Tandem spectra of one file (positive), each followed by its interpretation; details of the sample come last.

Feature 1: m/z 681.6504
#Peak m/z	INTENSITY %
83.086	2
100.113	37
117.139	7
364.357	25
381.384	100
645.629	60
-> Ion formula C42H85N2O4+; adduct and structure open. RT 1162 s.

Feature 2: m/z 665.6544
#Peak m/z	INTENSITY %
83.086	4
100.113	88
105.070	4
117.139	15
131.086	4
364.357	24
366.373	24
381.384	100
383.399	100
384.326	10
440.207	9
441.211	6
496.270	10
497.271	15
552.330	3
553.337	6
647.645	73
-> C42H85N2O3+; most likely C42H84N2O3 as [M+H]+. No structure assigned. RT 1164 s.

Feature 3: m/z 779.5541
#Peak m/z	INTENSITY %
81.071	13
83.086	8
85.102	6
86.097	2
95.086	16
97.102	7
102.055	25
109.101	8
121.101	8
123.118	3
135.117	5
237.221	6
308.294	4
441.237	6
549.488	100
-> Likely the lipid PS 34:1 (C40H76NO10P, [M+NH4]+). RT 1156 s.
Peak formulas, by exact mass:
81.071 = C6H9+
83.086 = C6H11+
85.102 = C6H13+
95.086 = C7H11+
97.102 = C7H13+
102.055 = C4H8NO2+
109.101 = C8H13+
121.101 = C9H13+
135.117 = C10H15+
237.221 = C16H29O+
441.237 = C18H38N2O8P+
549.488 = C30H65N2O6+

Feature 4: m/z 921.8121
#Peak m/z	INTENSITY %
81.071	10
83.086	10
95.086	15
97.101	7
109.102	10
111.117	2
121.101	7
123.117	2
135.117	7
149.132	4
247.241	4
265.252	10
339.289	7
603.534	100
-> Low-mass fragments fit 135.117 C10H15+, 121.101 C9H13+, 109.102 C8H13+, 97.101 C7H13+, 95.086 C7H11+, 83.086 C6H11+, 81.071 C6H9+. RT 1158 s.

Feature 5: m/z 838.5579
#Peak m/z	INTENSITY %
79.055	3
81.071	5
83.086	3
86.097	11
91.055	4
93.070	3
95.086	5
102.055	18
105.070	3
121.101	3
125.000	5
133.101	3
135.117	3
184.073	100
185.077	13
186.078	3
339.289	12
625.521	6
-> Ion formula probably C46H81NO10P+. Another ion of the same compound would help confirm this. RT 1156 s.
Peak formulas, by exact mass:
81.071 = C6H9+
86.097 = C5H12N+
91.055 = C7H7+
95.086 = C7H11+
102.055 = C4H8NO2+
125.000 = C2H6O4P+
184.073 = C5H15NO4P+

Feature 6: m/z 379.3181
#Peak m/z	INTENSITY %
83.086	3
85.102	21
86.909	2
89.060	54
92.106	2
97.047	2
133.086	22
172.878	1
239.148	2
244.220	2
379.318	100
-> Ion formula probably C22H44NaO3+. RT 1156 s.
Peak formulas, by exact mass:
83.086 = C6H11+
85.102 = C6H13+
379.318 = precursor

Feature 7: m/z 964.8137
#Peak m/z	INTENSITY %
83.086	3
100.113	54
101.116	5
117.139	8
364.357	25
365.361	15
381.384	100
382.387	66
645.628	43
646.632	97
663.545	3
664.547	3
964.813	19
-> Low-mass fragments fit 117.139 C6H17N2+, 100.113 C6H14N+. RT 1162 s.

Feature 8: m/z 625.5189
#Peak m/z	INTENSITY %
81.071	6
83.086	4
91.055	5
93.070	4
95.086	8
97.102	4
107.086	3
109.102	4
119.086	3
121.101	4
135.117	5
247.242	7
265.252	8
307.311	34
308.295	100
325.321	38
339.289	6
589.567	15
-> Low-mass fragments fit 95.086 C7H11+, 91.055 C7H7+, 81.071 C6H9+. RT 1160 s.

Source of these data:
Species: Homo sapiens
Instrument: Exactive (Thermo Scientific)
Preparation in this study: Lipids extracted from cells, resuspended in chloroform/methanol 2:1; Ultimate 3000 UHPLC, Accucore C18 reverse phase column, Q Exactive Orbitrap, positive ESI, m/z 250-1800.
Extract: chloroform/methanol
Material: hepatoma cells
Treatment: untreated control
Strain: HepG2
Project: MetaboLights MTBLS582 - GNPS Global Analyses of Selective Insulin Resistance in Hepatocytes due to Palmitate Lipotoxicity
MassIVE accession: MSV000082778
